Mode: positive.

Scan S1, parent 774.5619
774.5610:22[precursor] 756.5522:100[C42H79NO8P+ loss of H2O] 184.0731:20[C5H15NO4P+]
Assignment: Probably PC 34:2;O, C42H80NO9P, as [M+H]+. RT = 4.1 min

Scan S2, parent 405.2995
368.8029:25 322.2160:28[C19H30O4+•] 321.2408:9 293.1750:11[C17H25O4+ loss of C8H16] 275.1714:10 261.1449:10 241.0244:11 149.0233:100[C8H5O3+] 123.1155:11 71.0870:13
Assignment: Likely formula C25H40O4 ([M+H]+, ion C25H41O4+). Likely class: Benzene and substituted derivatives. This scan alone may not settle the call. RT = 4.3 min

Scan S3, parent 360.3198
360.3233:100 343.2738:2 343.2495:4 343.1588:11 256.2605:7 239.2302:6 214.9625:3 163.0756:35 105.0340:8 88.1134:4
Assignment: Ion formula probably C22H43NNaO+. This ion alone may not settle the call. RT = 4.4 min

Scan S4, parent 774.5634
774.5616:46[precursor] 756.5506:100[C42H79NO8P+ loss of H2O] 184.0726:23[C5H15NO4P+]
Assignment: Probably PC 34:2;O, C42H80NO9P, as [M+H]+. RT = 4.4 min

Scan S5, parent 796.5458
796.5447:100[precursor] 778.5360:15[C42H78NNaO8P+ loss of H2O] 737.4701:20[C39H71NaO9P+ loss of C3H9N] 613.4777:14 184.0719:5
Assignment: A weak lead: PC 34:2;O, C42H80NO9P, [M+Na]+. This ion alone may not settle the call. RT = 4.4 min

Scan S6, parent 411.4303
411.4321:46[precursor] 393.3739:8 324.3282:27[C21H42NO+ loss of C5H13N] 293.2832:5 281.2460:4 155.1048:4 151.0281:4 150.0235:5 88.1130:100[C5H14N+]
Assignment: Likely formula C26H55N2O ([M]+, ion C26H55N2O+). Likely class: Fatty Acyls. RT = 4.5 min.
Ranked candidates for C26H55N2O [M]+: dimethyl-[3-(octadecanoylamino)propyl]-propylazanium, CCCCCCCCCCCCCCCCCC(=O)NCCC[N+](C)(C)CCC (0.36); diethyl-methyl-[3-(octadecanoylamino)propyl]azanium, CCCCCCCCCCCCCCCCCC(=O)NCCC[N+](C)(CC)CC (0.16); CCCCCCCCCCCCCCCCCC(=O)NC(CC)[N+](C)(C)CCC (in silico) (0.04); none of these (0.44)

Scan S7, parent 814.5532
814.5574:100[precursor] 796.5489:21[C44H79NO9P+ loss of H2O] 780.5533:9 778.5364:2[C44H77NO8P+ loss of 2 H2O] 726.4698:1[C39H69NO9P+ loss of C5H12O] 184.0736:19[C5H15NO4P+]
Assignment: Ion formula probably C44H81NO10P+. Likely class: Glycerophospholipids. RT = 4.5 min

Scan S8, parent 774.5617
774.5618:72[precursor] 756.5537:100[C42H79NO8P+ loss of H2O] 184.0732:25[C5H15NO4P+]
Assignment: Probably PC 34:2;O, C42H80NO9P, as [M+H]+. RT = 4.6 min

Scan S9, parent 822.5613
822.5634:100[precursor] 804.5532:98[C46H79NO8P+ loss of H2O] 763.4861:5 184.0733:23[C5H15NO4P+]
Assignment: Probably PC 38:6;O, C46H80NO9P, as [M+H]+. RT = 4.6 min

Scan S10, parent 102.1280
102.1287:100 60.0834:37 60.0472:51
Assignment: Ion formula probably C6H16N+. May be an in-source fragment. RT = 4.6 min

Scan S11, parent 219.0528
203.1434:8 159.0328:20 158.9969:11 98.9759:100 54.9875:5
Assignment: Reads as metal adduct ion. RT = 4.6 min

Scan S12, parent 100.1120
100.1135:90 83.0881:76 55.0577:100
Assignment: The ion is C6H14N+. RT = 4.7 min

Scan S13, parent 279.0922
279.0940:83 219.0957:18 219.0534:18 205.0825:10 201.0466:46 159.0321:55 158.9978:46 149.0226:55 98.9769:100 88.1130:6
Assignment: The ion is C18H16OP+. Some main peaks are unassigned, so the spectrum may be mixed. RT = 4.7 min

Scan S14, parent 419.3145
419.3147:100[precursor] 342.1759:6 341.1786:14 293.1769:12[C17H25O4+ loss of C9H18] 275.1635:21[C17H23O3+ loss of C9H20O] 149.0227:68[C8H5O3+] 127.1471:15 85.1017:13[C6H13+] 71.0878:19 57.0731:7
Assignment: Ion formula probably C26H43O4+. This ion alone may not settle the call. RT = 4.7 min

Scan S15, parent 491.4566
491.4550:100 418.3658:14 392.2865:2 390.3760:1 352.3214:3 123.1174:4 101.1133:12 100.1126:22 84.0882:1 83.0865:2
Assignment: Fragments with one fitting formula: 123.1174 C9H15+, 100.1126 C6H14N+, 83.0865 C6H11+. RT = 4.7 min

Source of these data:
Sample metadata: run type: pooled QC
Dataset: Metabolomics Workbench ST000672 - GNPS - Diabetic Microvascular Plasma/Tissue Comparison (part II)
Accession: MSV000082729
